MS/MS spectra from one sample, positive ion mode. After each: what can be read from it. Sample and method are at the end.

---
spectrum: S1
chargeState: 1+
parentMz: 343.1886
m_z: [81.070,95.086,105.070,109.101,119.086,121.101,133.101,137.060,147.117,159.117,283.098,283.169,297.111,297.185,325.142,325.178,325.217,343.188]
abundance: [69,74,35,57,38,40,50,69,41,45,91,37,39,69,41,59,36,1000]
ion: ["C6H9+","C7H11+","C8H9+","C8H13+","C9H11+",null,null,"C8H9O2+",null,null,null,"C19H23O2+ (loss of H5NaO2)",null,null,null,null,null,"C19H28NaO4+ precursor"]
Assignment: Ion formula probably C19H28NaO4+. This ion alone may not settle the call. tR 4.8 min.

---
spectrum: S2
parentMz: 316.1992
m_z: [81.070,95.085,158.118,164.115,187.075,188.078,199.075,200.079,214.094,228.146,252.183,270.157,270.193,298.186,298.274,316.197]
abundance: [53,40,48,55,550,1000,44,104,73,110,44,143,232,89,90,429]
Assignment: Mass differences fit CH2O2 to 270.193, C2H6O to 270.157. Small ions: 81.070 C6H9+. No formula scored well. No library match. tR 4.8 min.

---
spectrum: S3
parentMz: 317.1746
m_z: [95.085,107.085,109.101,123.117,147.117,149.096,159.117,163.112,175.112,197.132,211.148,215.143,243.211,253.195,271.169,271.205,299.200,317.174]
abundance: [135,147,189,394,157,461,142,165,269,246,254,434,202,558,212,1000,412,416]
ion: ["C7H11+","C8H11+","C8H13+","C9H15+ (loss of C10H10O4)",null,"C10H13O+ (loss of C9H12O3)",null,"C11H15O+ (loss of C8H10O3)","C12H15O+ (loss of C7H10O3)","C15H17+ (loss of C4H8O4)","C16H19+ (loss of C3H6O4)","C15H19O+ (loss of C4H6O3)",null,null,"C18H23O2+ (loss of CH2O2)",null,null,"C19H25O4+ precursor"]
Assignment: Ion formula C19H25O4+; adduct and structure open. tR 4.8 min.

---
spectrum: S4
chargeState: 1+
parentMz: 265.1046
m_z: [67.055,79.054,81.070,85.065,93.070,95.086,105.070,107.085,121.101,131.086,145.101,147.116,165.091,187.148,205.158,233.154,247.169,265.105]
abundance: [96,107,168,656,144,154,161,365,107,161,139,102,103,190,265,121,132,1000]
ion: ["C5H7+ (loss of C7H11NaO5)","C6H7+ (loss of C6H11NaO5)","C6H9+ (loss of C6H9NaO5)","C5H9O+ (loss of C7H9NaO4)","C7H9+ (loss of C5H9NaO5)","C7H11+ (loss of C5H7NaO5)","C8H9+ (loss of C4H9NaO5)","C8H11+ (loss of C4H7NaO5)",null,null,null,null,"C10H13O2+ (loss of C2H5NaO3)",null,null,null,null,"C12H18NaO5+ precursor"]
Assignment: Likely formula C12H18O5 ([M+Na]+, ion C12H18NaO5+). A better scan would help confirm this. tR 4.8 min.

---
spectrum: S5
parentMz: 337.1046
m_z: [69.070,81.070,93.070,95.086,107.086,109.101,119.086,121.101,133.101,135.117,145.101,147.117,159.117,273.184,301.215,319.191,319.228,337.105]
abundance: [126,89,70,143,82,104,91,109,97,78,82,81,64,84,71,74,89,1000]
ion: ["C5H9+","C6H9+","C7H9+","C7H11+","C8H11+","C8H13+","C9H11+",null,null,"C10H15+",null,null,null,null,null,null,null,"C18H18NaO5+ precursor"]
Assignment: Likely formula C18H18O5 ([M+Na]+, ion C18H18NaO5+). This ion alone may not settle the call. tR 4.8 min.

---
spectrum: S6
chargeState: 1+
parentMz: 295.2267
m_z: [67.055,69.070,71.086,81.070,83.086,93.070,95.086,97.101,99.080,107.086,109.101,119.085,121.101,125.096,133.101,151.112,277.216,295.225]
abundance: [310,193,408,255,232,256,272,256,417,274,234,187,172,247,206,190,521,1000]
ion: ["C5H7+","C5H9+","C5H11+","C6H9+","C6H11+","C7H9+","C7H11+","C7H13+ (loss of C11H18O3)","C6H11O+ (loss of C12H20O2)","C8H11+ (loss of C10H20O3)","C8H13+ (loss of C10H18O3)","C9H11+ (loss of C9H20O3)",null,"C8H13O+ (loss of C10H18O2)",null,"C10H15O+ (loss of C8H16O2)","C18H29O2+ (loss of H2O)","C18H31O3+ precursor"]
Assignment: Likely formula C18H30O3 ([M+H]+, ion C18H31O3+). tR 4.8 min.

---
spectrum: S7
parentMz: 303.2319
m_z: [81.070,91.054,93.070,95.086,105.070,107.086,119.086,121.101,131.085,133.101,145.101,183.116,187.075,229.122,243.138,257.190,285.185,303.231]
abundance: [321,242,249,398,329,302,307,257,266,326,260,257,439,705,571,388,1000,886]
ion: ["C6H9+","C7H7+","C7H9+","C7H11+","C8H9+ (loss of C12H22O2)","C8H11+ (loss of C12H20O2)","C9H11+ (loss of C11H20O2)",null,null,null,null,null,null,null,null,"C18H25O+ (loss of C2H6O)",null,"C20H31O2+ precursor"]
Assignment: Ion formula C20H31O2+; adduct and structure open. tR 4.9 min.

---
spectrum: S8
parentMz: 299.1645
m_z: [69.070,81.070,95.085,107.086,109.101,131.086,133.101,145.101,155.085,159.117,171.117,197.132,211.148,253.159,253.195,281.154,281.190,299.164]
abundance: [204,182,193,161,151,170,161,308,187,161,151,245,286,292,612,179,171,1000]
ion: ["C5H9+","C6H9+","C7H11+","C8H11+ (loss of C11H12O3)","C8H13+ (loss of C11H10O3)",null,null,null,"C12H11+ (loss of C7H12O3)",null,"C13H15+ (loss of C6H8O3)","C15H17+ (loss of C4H6O3)","C16H19+ (loss of C3H4O3)","C18H21O+ (loss of CH2O2)",null,"C19H21O2+ (loss of H2O)",null,"C19H23O3+ precursor"]
Assignment: Ion formula C19H23O3+; adduct and structure open. tR 4.9 min.

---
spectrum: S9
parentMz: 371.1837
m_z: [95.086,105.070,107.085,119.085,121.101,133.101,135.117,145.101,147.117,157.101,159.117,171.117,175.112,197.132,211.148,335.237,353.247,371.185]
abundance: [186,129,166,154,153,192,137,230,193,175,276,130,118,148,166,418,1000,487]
ion: ["C7H11+","C8H9+","C8H11+","C9H11+",null,null,"C10H15+",null,null,"C12H13+",null,"C13H15+","C12H15O+ (loss of C8H13NaO4)","C15H17+ (loss of C5H11NaO5)","C16H19+ (loss of C4H9NaO5)",null,null,"C20H28NaO5+ precursor"]
Assignment: Likely formula C20H28O5 ([M+Na]+, ion C20H28NaO5+). tR 4.9 min.

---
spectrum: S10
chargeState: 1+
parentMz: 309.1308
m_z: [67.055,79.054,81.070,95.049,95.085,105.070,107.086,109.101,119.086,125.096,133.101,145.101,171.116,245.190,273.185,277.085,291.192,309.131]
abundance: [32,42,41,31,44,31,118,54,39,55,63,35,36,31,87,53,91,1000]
ion: ["C5H7+","C6H7+","C6H9+","C6H7O+","C7H11+","C8H9+","C8H11+","C8H13+","C9H11+ (loss of C5H11NaO6)","C8H13O+ (loss of C6H9NaO5)",null,null,"C13H15+ (loss of CH7NaO6)",null,null,null,null,"C14H22NaO6+ precursor"]
Assignment: Ion formula probably C14H22NaO6+. This ion alone may not settle the call. tR 4.9 min.

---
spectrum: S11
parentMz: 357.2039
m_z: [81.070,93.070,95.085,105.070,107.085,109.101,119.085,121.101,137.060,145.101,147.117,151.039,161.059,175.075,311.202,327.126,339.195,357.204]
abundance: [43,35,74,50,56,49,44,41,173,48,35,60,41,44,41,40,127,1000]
ion: ["C6H9+","C7H9+","C7H11+","C8H9+","C8H11+","C8H13+","C9H11+",null,"C8H9O2+",null,null,"C8H7O3+","C10H9O2+ (loss of C10H21NaO2)","C11H11O2+ (loss of C9H19NaO2)",null,null,null,"C20H30NaO4+ precursor"]
Assignment: Ion formula probably C20H30NaO4+. A better scan would help confirm this. tR 5.0 min.

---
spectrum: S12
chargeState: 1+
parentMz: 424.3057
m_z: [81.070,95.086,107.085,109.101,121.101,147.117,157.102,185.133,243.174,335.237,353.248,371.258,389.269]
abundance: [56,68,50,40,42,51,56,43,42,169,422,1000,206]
ion: ["C6H9+","C7H11+","C8H11+","C8H13+",null,null,"C12H13+","C14H17+",null,"C24H31O+ (loss of H11NO4)","C24H33O2+ (loss of H9NO3)","C24H35O3+ (loss of 2 H2O + NH3)","C24H37O4+ (loss of H2O + NH3)"]
Assignment: Tentatively 3-Dehydrocholic acid, CC(CCC(=O)O)C1CCC2C3C(O)CC4CC(=O)CCC4(C)C3CC(O)C12C (C24H38O5, [M+NH4]+). tR 5.0 min.
Chance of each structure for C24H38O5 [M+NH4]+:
- 3-Dehydrocholic acid, CC(CCC(=O)O)C1CCC2C3C(O)CC4CC(=O)CCC4(C)C3CC(O)C12C: 65%
- not listed: 35%

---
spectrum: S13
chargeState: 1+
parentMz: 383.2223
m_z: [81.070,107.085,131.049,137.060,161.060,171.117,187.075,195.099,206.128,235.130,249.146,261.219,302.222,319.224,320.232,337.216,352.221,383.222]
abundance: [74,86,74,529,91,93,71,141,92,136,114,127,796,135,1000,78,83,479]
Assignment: Ion formula probably C24H31O4+. A better scan would help confirm this. tR 5.0 min.

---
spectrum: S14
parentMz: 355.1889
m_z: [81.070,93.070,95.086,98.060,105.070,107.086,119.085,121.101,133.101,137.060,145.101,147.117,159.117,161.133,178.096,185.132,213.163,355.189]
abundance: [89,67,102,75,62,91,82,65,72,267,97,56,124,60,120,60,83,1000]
ion: ["C6H9+","C7H9+","C7H11+",null,"C8H9+","C8H11+","C9H11+",null,null,"C8H9O2+",null,null,null,"C12H17+ (loss of C8H11NaO4)",null,"C14H17+ (loss of C6H11NaO4)","C16H21+ (loss of C4H7NaO4)","C20H28NaO4+ precursor"]
Assignment: Likely formula C20H28O4 ([M+Na]+, ion C20H28NaO4+). A better scan would help confirm this. tR 5.0 min.

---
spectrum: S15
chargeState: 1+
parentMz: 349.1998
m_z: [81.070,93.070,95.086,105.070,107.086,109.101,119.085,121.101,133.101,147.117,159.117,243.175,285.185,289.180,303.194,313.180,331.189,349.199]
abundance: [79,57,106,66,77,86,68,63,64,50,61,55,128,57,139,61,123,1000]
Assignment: Mass differences fit H2O to 331.189, CH2O2 to 303.194, C2H4O2 to 289.180. Small ions: 119.085 C9H11+, 109.101 C8H13+, 107.086 C8H11+, 105.070 C8H9+, 95.086 C7H11+, 93.070 C7H9+, 81.070 C6H9+. No formula scored well. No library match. tR 5.0 min.

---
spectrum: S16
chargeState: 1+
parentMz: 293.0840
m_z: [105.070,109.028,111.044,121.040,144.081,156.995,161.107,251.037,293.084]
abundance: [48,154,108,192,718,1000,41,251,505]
ion: ["C8H9+ (loss of C7H8O4S)","C6H5O2+ (loss of C9H12O2S)","C6H7O2+ (loss of C9H10O2S)",null,null,"C6H5O3S+ (piece *S(=O)(=O)c1ccc(O)cc1)",null,"C12H11O4S+ (loss of C3H6)","C15H17O4S+ precursor"]
Assignment: [M+H]+ of C15H16O4S, probably 4-((4-Isopropoxyphenyl)sulfonyl)phenol, CC(C)Oc1ccc(S(=O)(=O)c2ccc(O)cc2)cc1. tR 5.0 min.
Chance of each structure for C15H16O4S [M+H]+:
- 4-((4-Isopropoxyphenyl)sulfonyl)phenol, CC(C)Oc1ccc(S(=O)(=O)c2ccc(O)cc2)cc1: 82%
- not listed: 18%

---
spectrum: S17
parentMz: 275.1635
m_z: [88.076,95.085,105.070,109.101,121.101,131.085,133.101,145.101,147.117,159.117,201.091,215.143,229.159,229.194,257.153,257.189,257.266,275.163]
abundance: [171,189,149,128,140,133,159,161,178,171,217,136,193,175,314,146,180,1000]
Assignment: Mass differences fit H2O to 257.153, CH2O2 to 229.159, C2H4O2 to 215.143. Small ions: 109.101 C8H13+, 105.070 C8H9+, 95.085 C7H11+, 88.076 C4H10NO+. No formula scored well. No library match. tR 5.1 min.

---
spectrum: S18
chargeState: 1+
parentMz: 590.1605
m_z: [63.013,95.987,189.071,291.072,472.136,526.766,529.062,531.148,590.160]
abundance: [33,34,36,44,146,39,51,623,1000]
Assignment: Formula candidates: C33H29NNaO6S+ (score 0.08, explains 74%). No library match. tR 5.1 min.

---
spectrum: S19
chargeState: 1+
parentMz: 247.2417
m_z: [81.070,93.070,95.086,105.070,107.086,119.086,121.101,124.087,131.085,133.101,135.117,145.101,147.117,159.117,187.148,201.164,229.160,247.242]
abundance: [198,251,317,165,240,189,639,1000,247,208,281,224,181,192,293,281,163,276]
ion: ["C6H9+ (loss of C12H22)","C7H9+ (loss of C11H22)","C7H11+ (loss of C11H20)","C8H9+ (loss of C10H22)","C8H11+ (loss of C10H20)","C9H11+ (loss of C9H20)",null,null,null,null,"C10H15+ (loss of C8H16)",null,null,null,null,null,null,"C18H31+ precursor"]
Assignment: Ion formula C18H31+; adduct and structure open. A better scan would help confirm this. tR 5.2 min.

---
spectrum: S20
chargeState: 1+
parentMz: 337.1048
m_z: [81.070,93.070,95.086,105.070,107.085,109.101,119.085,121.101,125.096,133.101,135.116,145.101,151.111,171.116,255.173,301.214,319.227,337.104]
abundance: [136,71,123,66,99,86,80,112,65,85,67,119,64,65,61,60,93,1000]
ion: ["C6H9+","C7H9+","C7H11+","C8H9+","C8H11+","C8H13+","C9H11+",null,"C8H13O+",null,"C10H15+",null,"C10H15O+ (loss of C8H3NaO4)","C13H15+ (loss of C5H3NaO5)",null,null,null,"C18H18NaO5+ precursor"]
Assignment: Ion formula probably C18H18NaO5+. The call may need more than this one scan. tR 5.2 min.

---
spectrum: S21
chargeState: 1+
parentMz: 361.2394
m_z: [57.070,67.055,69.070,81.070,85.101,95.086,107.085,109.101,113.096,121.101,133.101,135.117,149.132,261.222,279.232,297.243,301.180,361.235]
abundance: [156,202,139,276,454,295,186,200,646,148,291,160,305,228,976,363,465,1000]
ion: ["C4H9+","C5H7+","C5H9+","C6H9+","C6H13+","C7H11+","C8H11+","C8H13+","C7H13O+",null,null,"C10H15+","C11H17+","C18H29O+ (loss of C4H4O3)","C18H31O2+ (loss of C4H2O2)",null,"C19H25O3+ (loss of C3H8O)","C22H33O4+ precursor"]
Assignment: Ion formula probably C22H33O4+. tR 5.3 min.

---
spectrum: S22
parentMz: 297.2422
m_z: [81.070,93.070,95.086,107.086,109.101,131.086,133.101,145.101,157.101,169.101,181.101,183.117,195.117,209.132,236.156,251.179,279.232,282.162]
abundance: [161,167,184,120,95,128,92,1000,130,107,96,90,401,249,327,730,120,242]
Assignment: Ion formula C18H33O3+; adduct and structure open. A better scan would help confirm this. tR 5.3 min.

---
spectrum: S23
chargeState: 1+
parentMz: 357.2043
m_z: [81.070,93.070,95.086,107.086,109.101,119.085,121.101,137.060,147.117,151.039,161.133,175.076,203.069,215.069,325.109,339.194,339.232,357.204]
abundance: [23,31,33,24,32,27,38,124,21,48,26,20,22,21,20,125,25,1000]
ion: ["C6H9+","C7H9+","C7H11+","C8H11+","C8H13+","C9H11+",null,"C8H9O2+",null,"C8H7O3+","C12H17+ (loss of C8H13NaO4)","C11H11O2+ (loss of C9H19NaO2)","C12H11O3+ (loss of C8H19NaO)",null,null,"C20H28NaO3+ (loss of H2O)",null,"C20H30NaO4+ precursor"]
Assignment: Ion formula probably C20H30NaO4+. This ion alone may not settle the call. tR 5.3 min.

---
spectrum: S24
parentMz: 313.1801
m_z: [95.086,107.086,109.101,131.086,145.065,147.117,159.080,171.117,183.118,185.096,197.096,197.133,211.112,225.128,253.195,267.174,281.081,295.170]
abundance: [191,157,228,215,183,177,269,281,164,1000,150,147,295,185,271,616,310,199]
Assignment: Mass differences fit H2O to 295.170, CH2O2 to 267.174. Small ions: 171.117 C13H15+, 109.101 C8H13+, 107.086 C8H11+, 95.086 C7H11+. No formula scored well. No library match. tR 5.3 min.

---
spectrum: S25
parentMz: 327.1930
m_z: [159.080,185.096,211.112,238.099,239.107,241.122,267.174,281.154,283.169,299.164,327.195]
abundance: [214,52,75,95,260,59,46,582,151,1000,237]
ion: ["C11H11O+ (loss of C10H16O2)","C13H13O+ (loss of C8H14O2)","C15H15O+ (loss of C6H12O2)",null,"C16H15O2+ (loss of C5H12O)","C16H17O2+ (loss of C5H10O)","C19H23O+ (loss of C2H4O2)","C19H21O2+ (loss of C2H6O)","C19H23O2+ (loss of C2H4O)","C19H23O3+ (loss of C2H4)","C21H27O3+ precursor"]
Assignment: Ion formula probably C21H27O3+. tR 5.4 min.

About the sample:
Source given for the study: environmental samples
MS platform: Q Exactive
Sample: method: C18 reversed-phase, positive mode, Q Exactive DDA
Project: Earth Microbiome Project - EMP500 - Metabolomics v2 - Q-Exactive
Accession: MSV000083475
